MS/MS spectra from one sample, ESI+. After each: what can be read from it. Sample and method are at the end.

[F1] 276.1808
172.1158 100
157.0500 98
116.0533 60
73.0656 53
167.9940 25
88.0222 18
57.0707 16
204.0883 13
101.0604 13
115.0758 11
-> Tentative composition C13H26NO5+. The call may need more than this one scan. Eluted at 15.0 min.

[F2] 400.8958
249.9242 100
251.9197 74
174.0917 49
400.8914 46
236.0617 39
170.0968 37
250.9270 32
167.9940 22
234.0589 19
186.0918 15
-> No confident match or formula. Eluted at 15.1 min.

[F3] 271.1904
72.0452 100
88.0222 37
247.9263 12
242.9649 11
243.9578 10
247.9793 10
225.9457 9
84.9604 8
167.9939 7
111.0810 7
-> Tentative composition C15H27O4+. This ion alone may not settle the call. Some main peaks are unassigned, so the spectrum may be mixed. Eluted at 15.1 min.

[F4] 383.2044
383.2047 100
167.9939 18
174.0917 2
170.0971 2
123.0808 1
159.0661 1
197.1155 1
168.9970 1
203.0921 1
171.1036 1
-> Tentative composition C18H32NaO7+. This ion alone may not settle the call. Eluted at 15.1 min.

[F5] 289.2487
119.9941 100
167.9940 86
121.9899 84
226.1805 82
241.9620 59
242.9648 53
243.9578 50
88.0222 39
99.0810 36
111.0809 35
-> Small ions: 99.0810 C6H11O+. Eluted at 15.0 min.

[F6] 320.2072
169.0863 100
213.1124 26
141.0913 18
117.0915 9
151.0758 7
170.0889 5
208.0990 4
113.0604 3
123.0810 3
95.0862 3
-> Tentative composition C15H30NO6+. (p = 0.68). Eluted at 15.0 min.
Assigned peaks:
- 169.0863 C9H13O3+
- 151.0758 C9H11O2+
- 141.0913 C8H13O2+
- 117.0915 C6H13O2+

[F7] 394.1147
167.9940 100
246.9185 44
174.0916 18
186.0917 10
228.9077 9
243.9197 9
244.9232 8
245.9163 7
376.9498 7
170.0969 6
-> No annotation. Eluted at 15.0 min.

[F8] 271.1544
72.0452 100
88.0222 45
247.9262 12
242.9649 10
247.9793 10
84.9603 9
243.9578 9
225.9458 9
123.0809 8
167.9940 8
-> Tentative composition C14H23O5+. The call may need more than this one scan. Some main peaks are unassigned, so the spectrum may be mixed. Eluted at 15.1 min.

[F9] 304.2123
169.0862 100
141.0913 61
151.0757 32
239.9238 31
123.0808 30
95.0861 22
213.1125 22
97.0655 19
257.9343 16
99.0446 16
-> Tentative composition C15H30NO5+. (p = 0.58). Eluted at 15.0 min.
Assigned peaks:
- 151.0757 C9H11O2+
- 141.0913 C8H13O2+
- 123.0808 C8H11O+
- 99.0446 C5H7O2+
- 97.0655 C6H9O+
- 95.0861 C7H11+

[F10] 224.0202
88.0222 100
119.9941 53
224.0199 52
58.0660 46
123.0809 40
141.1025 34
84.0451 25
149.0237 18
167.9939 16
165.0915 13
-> Tentatively 1-(1,3-benzothiazol-2-ylsulfanyl)propan-2-one, CC(=O)CSc1nc2ccccc2s1 (C10H9NOS2, [M+H]+). This scan alone may not settle the call. (p = 0.70). Eluted at 15.0 min.
Ranked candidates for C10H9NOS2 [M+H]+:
- 1-(1,3-benzothiazol-2-ylsulfanyl)propan-2-one, CC(=O)CSc1nc2ccccc2s1 (70%)
- something else (30%)
Assigned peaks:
- 224.0199 C10H10NOS2+ precursor
- 167.9939 C7H6NS2+
- 119.9941 C3H6NS2+
- 88.0222 C3H6NS+
- 84.0451 C4H6NO+

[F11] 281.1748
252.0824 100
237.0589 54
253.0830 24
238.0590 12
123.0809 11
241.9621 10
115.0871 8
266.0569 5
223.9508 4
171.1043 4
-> Small ions: 123.0809 C8H11O+, 115.0871 C5H11N2O+. Eluted at 15.1 min.

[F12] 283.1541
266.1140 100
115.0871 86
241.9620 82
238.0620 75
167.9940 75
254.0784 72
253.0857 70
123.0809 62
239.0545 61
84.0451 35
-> Small ions: 123.0809 C8H11O+, 115.0871 C5H11N2O+, 84.0451 C4H6NO+. Possible markers: 84.0451 (glutamate or glutamine fragment). Eluted at 15.1 min.

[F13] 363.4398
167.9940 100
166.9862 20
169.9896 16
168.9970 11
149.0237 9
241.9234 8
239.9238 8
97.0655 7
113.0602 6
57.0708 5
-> Small ions: 113.0602 C6H9O2+, 97.0655 C6H9O+, 57.0708 C4H9+. Eluted at 15.1 min.

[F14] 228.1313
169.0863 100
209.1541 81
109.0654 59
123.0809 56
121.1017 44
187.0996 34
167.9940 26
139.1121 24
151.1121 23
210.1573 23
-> The ion is C12H19O4+. What was isolated is the M+1 isotope of that ion. (p = 0.93). Eluted at 15.1 min.

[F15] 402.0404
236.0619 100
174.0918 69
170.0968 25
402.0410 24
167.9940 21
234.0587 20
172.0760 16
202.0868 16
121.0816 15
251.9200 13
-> Not annotated. Eluted at 15.1 min.

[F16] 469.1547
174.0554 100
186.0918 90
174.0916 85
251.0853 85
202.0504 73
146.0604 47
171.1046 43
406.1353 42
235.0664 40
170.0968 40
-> Ranked ion formulas (unconfirmed): C23H25N4O5S+ (score 0.28, explains 96%). Eluted at 15.0 min.

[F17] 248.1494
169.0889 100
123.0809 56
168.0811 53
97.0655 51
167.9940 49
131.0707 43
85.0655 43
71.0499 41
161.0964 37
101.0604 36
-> Small ions: 131.0707 C6H11O3+, 101.0604 C5H9O2+, 97.0655 C6H9O+, 85.0655 C5H9O+, 71.0499 C4H7O+. Eluted at 15.1 min.

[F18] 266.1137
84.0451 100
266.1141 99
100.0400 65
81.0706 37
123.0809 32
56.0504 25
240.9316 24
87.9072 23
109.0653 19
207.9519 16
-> Ranked ion formulas (unconfirmed): C12H16N3O4+ (score 0.37, explains 58%). Small ions: 123.0809 C8H11O+, 109.0653 C7H9O+, 100.0400 C4H6NO2+, 84.0451 C4H6NO+, 81.0706 C6H9+, 56.0504 C3H6N+. Possible markers: 84.0451 (glutamate or glutamine fragment). Eluted at 15.1 min.

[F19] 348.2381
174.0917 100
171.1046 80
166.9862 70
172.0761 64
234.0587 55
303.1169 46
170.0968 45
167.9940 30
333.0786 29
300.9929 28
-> Unknown. Eluted at 15.0 min.

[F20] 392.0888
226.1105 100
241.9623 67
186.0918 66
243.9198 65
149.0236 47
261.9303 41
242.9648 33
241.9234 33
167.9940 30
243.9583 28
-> Unassigned. Eluted at 15.1 min.

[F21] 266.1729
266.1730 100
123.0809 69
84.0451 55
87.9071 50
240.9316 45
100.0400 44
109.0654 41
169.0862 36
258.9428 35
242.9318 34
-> The ion is C13H25NNaO3+. This ion alone may not settle the call. Eluted at 15.0 min.

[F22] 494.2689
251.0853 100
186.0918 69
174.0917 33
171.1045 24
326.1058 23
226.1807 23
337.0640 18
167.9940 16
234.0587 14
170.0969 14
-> Ranked ion formulas (unconfirmed): C25H40N3O5S+ (score 0.12, explains 71%). Eluted at 15.1 min.

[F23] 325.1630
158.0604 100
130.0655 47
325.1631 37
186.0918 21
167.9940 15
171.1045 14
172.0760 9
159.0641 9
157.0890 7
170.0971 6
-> Tentative composition C15H26NaO6+. This ion alone may not settle the call. Some main peaks are unassigned, so the spectrum may be mixed. Eluted at 15.1 min.

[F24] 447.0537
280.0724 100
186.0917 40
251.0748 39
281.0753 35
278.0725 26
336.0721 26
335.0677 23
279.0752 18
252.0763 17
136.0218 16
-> Ranked ion formulas (unconfirmed): C16H19N2O9S2+ (score 0.64, explains 88%). If right, neutral C16H18N2O9S2, [M+H]+. Assuming C16H19N2O9S2+: main product ions: 336.0721 C15H14NO8+, 251.0748 C13H15O3S+, 186.0917 C12H12NO+, 136.0218 C7H6NS+. Eluted at 15.0 min.

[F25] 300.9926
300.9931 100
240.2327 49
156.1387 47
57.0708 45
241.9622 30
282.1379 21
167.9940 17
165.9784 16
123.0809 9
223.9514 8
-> Small ions: 57.0708 C4H9+. Eluted at 15.1 min.

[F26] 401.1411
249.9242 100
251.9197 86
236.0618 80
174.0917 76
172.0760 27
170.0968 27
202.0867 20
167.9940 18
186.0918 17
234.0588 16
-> No confident match or formula. Eluted at 15.0 min.

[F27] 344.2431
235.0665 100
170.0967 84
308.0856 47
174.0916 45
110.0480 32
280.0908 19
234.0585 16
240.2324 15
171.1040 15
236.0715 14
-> Unknown. Eluted at 15.0 min.

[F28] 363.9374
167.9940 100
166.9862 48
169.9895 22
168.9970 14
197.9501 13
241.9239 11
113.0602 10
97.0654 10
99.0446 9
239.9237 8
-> Small ions: 113.0602 C6H9O2+, 99.0446 C5H7O2+, 97.0654 C6H9O+. Eluted at 15.1 min.

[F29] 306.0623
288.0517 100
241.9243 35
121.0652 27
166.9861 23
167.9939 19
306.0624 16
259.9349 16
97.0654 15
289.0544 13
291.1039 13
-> Precursor loses H2O to 288.0517. Small ions: 121.0652 C8H9O+, 97.0654 C6H9O+. Eluted at 15.1 min.

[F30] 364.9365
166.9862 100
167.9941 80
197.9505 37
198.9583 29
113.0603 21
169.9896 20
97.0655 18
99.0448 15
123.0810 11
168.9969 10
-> Small ions: 123.0810 C8H11O+, 113.0603 C6H9O2+, 99.0448 C5H7O2+, 97.0655 C6H9O+. Eluted at 15.1 min.

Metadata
Source given for the study: environmental samples
Run details: material: fracking fluid; method: amino acid targeted analysis
Data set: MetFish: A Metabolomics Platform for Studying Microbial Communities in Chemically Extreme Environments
